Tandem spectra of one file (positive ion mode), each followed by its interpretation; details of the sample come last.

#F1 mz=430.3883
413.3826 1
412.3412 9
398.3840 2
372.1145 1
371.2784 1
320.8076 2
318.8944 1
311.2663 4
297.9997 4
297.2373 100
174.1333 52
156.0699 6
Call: Best ion formula, uncertain: C25H52NO4+. Much of the strong signal is not assigned to this ion. It comes off at 750 s.

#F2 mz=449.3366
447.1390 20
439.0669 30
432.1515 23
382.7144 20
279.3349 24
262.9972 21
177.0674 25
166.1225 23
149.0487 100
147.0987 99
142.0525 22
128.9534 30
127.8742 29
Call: Ion formula C26H45N2O4+; adduct and structure open. A better scan would help confirm this. Much of the strong signal is not assigned to this ion. It comes off at 751 s.

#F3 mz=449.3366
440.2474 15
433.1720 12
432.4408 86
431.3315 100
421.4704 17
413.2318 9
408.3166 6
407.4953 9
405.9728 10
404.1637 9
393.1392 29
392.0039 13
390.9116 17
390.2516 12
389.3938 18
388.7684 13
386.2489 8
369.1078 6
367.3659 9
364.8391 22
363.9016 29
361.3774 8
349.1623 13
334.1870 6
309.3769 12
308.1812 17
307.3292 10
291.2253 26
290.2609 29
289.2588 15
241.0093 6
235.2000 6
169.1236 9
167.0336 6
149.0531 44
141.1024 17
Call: Ion formula C26H45N2O4+; adduct and structure open. A better scan would help confirm this. It comes off at 751 s.

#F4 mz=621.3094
565.2480 100 C29H43O7P2+ (C4H8 lost)
509.1768 37
453.1514 4
433.1751 6
377.0584 1
335.1535 19 C15H29O4P2+
279.0639 5
271.1796 16
243.1824 2
241.2191 8
215.1425 4 C15H19O+
159.1125 1
Call: Ion C33H51O7P2+, likely [M+H]+ of C33H50O7P2; structure open. Likely class: Benzene and substituted derivatives. A better scan would help confirm this. It comes off at 758 s.
Possible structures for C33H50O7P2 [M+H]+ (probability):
  29% CC(C)(C)c1ccc(OP2OCC3(CO2)COP(=O)(Oc2ccc(C(C)(C)C)cc2C(C)(C)C)OC3)c(C(C)(C)C)c1
  3% CC(C)(C)c1ccc(OP2(=O)OCC3(CO2)COP(=O)(c2ccc(C(C)(C)C)cc2C(C)(C)C)OC3)c(C(C)(C)C)c1 (in silico)
  68% none of these

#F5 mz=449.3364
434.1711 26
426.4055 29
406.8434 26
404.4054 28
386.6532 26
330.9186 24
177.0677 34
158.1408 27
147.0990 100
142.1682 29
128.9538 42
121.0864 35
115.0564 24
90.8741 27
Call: Best ion formula, uncertain: C26H45N2O4+. A better scan would help confirm this. Much of the strong signal is not assigned to this ion. It comes off at 765 s.

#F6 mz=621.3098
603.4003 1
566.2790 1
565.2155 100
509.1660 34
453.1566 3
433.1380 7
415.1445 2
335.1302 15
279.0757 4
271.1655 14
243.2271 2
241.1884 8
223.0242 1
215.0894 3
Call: Ion formula C33H51O7P2+; adduct and structure open. A better scan would help confirm this. Much of the strong signal is not assigned to this ion. It comes off at 770 s.

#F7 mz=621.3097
621.3102 100 C33H51O7P2+ precursor
591.3007 3 C32H49O6P2+ (CH2O lost)
565.2484 14 C29H43O7P2+ (C4H8 lost)
535.2378 7 C28H41O6P2+ (C5H10O lost)
509.1857 13 C25H35O7P2+ (C8H16 lost)
479.1749 4 C24H33O6P2+ (C9H18O lost)
453.1234 3 C21H27O7P2+ (C12H24 lost)
433.1543 3 C19H31O7P2+ (C14H20 lost)
419.2347 1
409.1328 1
397.0604 1 C17H19O7P2+
377.0915 12 C15H23O7P2+
363.1723 5 C20H28O4P+
359.1407 1 C20H24O4P+
335.1782 1
321.0287 4 C11H15O7P2+
307.1097 2 C16H20O4P+
279.1150 1 C15H20O3P+
271.2059 1 C19H27O+
244.9978 1 C5H11O7P2+
223.0519 1 C11H12O3P+
147.1169 2 C11H15+
147.0207 2 C5H8O3P+
117.0100 16
Call: Ion C33H51O7P2+, likely [M+H]+ of C33H50O7P2; structure open. A better scan would help confirm this. It comes off at 778 s.
Possible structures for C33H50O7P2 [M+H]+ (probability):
  29% CC(C)(C)c1ccc(OP2OCC3(CO2)COP(=O)(Oc2ccc(C(C)(C)C)cc2C(C)(C)C)OC3)c(C(C)(C)C)c1
  3% CC(C)(C)c1ccc(OP2(=O)OCC3(CO2)COP(=O)(c2ccc(C(C)(C)C)cc2C(C)(C)C)OC3)c(C(C)(C)C)c1 (in silico)
  68% none of these

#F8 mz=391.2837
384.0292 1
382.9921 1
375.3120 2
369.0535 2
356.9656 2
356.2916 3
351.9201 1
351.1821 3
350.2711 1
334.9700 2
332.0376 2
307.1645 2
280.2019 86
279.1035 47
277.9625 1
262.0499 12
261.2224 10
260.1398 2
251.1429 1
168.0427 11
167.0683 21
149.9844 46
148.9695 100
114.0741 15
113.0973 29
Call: Best ion formula, uncertain: C24H39O4+. A better scan would help confirm this. Much of the strong signal is not assigned to this ion. It comes off at 782 s.

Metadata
Mass spectrometer: LTQ Velos ETD
Study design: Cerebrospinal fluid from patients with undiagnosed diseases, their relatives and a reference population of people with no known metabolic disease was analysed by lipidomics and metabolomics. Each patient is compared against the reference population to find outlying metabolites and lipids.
Method: LC-MS/MS lipidomics, positive mode
Run type: pooled QC
Title: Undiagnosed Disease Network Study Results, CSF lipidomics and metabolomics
Tags: metabolomics, lipidomics, rare disease, cerebrospinal fluid, undiagnosed diseases
